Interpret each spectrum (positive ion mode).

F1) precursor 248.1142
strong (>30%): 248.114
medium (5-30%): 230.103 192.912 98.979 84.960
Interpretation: Ion formula probably C11H14N5O2+. A better scan would help confirm this. Observed at 48 s.

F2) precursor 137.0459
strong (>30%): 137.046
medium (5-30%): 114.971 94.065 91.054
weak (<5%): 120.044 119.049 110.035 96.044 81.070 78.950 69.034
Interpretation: Ion formula C5H5N4O+; adduct and structure open. Observed at 51 s.

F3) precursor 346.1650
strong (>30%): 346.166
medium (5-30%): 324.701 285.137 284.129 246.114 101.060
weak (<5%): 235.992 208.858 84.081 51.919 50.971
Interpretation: Ion formula probably C19H24NO5+. A better scan would help confirm this. Estimated probability 0.80. Observed at 61 s.
Peak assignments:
  346.166 C19H24NO5+ precursor
  285.137 C17H19NO3+•
  284.129 C17H18NO3+ loss of C2H6O2
  101.060 C5H9O2+
  84.081 C5H10N+

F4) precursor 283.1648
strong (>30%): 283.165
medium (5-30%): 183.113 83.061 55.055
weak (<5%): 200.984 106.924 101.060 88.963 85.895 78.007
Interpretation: Ion formula probably C14H23N2O4+. Estimated probability 0.62. Observed at 63 s.
Chance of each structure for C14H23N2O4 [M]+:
  Cc1n(CCCCC(=O)O)cc[n+]1CCCCC(=O)O (in silico), p=0.16
  none of these, p=0.84
Peak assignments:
  283.165 C14H23N2O4+ precursor
  183.113 C9H15N2O2+ loss of C5H8O2
  101.060 C5H9O2+ loss of C9H14N2O2
  83.061 C4H7N2+
  55.055 C4H7+

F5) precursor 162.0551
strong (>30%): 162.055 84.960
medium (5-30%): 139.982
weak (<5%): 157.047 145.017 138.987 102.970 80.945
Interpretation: Likely metal adduct ion. Estimated probability 0.53. Observed at 65 s.

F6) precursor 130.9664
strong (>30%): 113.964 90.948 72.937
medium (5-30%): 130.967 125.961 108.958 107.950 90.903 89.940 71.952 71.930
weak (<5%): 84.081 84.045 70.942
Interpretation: Likely inorganic or metal-containing ion. Estimated probability 0.80. Observed at 66 s.

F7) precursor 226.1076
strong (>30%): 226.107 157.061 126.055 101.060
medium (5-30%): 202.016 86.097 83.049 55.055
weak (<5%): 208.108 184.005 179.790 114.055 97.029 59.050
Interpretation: Ion formula probably C11H16NO4+. Estimated probability 0.63. Observed at 66 s.
Chance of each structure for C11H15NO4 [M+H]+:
  5-(3-hydroxy-2-methyl-4-oxo-1-pyridinyl)pentanoic acid, Cc1c(O)c(=O)ccn1CCCCC(=O)O, p=0.35
  none of these, p=0.65
Peak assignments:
  226.107 C11H16NO4+ precursor
  126.055 C6H8NO2+ loss of C5H8O2
  114.055 C5H8NO2+ loss of C6H8O2
  101.060 C5H9O2+ loss of C6H7NO2
  97.029 C5H5O2+ loss of C6H11NO2
  86.097 C5H12N+ loss of C6H4O4
  83.049 C5H7O+ loss of C6H9NO3
  59.050 C3H7O+ loss of C8H9NO3
  55.055 C4H7+ loss of C7H9NO4

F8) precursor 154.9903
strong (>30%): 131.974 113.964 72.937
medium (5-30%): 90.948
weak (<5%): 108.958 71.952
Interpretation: Likely inorganic or metal-containing ion. Estimated probability 0.80. Observed at 71 s.

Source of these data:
Organism or sample type: Rattus
MS platform: Q Exactive
Preparation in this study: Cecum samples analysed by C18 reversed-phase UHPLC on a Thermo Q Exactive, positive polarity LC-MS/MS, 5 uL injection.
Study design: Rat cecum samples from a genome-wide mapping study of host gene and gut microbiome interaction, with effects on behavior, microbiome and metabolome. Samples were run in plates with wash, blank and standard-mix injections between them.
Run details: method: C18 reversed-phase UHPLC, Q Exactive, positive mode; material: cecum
Title: SEED - Rat Cecum
